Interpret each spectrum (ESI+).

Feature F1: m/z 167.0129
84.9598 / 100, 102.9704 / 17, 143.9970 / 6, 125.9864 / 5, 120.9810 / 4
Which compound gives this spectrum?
Likely inorganic or metal-containing ion. Confidence 0.80.

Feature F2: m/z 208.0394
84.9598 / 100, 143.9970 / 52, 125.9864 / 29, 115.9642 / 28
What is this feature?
Likely inorganic or metal-containing ion. Confidence 0.65.

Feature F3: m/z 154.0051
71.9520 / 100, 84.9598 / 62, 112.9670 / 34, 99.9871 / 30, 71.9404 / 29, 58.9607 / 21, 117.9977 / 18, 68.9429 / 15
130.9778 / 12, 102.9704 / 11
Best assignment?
Likely inorganic or metal-containing ion. Confidence 0.80.

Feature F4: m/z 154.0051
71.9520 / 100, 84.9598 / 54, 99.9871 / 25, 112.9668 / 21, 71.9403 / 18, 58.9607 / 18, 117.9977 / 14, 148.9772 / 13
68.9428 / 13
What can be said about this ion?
Likely inorganic or metal-containing ion. Confidence 0.80.

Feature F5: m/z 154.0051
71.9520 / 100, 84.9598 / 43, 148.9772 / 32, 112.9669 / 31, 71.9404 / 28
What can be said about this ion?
Likely inorganic or metal-containing ion. Confidence 0.80.

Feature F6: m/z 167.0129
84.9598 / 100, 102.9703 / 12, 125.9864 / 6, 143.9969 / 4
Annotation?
Likely inorganic or metal-containing ion. Confidence 0.80.

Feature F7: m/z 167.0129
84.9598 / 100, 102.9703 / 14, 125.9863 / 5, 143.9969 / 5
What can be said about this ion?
Likely inorganic or metal-containing ion. Confidence 0.80.

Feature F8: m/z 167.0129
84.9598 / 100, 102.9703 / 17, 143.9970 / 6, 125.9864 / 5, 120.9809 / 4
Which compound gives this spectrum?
Likely inorganic or metal-containing ion. Confidence 0.80.

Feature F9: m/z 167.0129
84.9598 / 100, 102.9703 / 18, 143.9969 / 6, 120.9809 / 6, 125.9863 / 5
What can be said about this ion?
Likely inorganic or metal-containing ion. Confidence 0.80.

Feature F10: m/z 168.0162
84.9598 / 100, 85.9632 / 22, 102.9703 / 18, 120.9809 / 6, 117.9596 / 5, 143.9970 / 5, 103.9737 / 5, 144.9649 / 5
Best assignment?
Likely inorganic or metal-containing ion. Confidence 0.80.

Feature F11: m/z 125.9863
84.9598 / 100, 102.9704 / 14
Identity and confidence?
Likely calcium adduct ion: CaC3H4NO2+. Confidence 0.65.

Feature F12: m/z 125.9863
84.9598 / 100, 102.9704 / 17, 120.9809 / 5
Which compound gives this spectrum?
Likely calcium adduct ion: CaC3H4NO2+. Confidence 0.65.

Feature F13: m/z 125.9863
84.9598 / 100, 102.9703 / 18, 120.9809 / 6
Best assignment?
Likely calcium adduct ion: CaC3H4NO2+. Confidence 0.65.

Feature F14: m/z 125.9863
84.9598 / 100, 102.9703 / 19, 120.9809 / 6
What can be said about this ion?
Likely calcium adduct ion: CaC3H4NO2+. Confidence 0.65.

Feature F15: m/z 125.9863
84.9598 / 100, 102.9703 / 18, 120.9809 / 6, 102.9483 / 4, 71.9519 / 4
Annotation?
Likely calcium adduct ion: CaC3H4NO2+. Confidence 0.65.

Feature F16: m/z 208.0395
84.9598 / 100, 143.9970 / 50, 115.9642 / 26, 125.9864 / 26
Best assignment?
Likely inorganic or metal-containing ion. Confidence 0.65.

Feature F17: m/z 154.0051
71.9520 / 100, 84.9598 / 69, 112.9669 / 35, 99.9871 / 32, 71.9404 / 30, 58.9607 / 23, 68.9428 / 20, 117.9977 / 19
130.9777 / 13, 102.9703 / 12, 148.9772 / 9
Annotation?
Likely inorganic or metal-containing ion. Confidence 0.80.

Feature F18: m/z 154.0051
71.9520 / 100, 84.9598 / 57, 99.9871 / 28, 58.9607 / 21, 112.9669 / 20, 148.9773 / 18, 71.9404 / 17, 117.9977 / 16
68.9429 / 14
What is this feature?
Likely inorganic or metal-containing ion. Confidence 0.80.

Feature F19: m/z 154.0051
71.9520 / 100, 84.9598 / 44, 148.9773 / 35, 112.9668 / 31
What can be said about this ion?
Likely inorganic or metal-containing ion. Confidence 0.80.

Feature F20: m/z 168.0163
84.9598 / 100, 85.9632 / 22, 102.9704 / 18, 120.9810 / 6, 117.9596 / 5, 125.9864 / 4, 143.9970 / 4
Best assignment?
Likely inorganic or metal-containing ion. Confidence 0.80.

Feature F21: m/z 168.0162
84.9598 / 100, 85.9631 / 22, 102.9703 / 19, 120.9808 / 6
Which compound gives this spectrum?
Likely inorganic or metal-containing ion. Confidence 0.80.

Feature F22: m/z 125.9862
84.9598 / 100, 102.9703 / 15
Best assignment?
Likely calcium adduct ion: CaC3H4NO2+. Confidence 0.65.

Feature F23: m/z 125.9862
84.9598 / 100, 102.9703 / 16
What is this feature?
Likely calcium adduct ion: CaC3H4NO2+. Confidence 0.65.

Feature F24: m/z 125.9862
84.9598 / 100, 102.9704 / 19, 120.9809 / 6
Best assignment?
Likely calcium adduct ion: CaC3H4NO2+. Confidence 0.65.

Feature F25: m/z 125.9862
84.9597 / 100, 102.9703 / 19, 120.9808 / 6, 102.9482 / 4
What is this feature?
Likely calcium adduct ion: CaC3H4NO2+. Confidence 0.65.
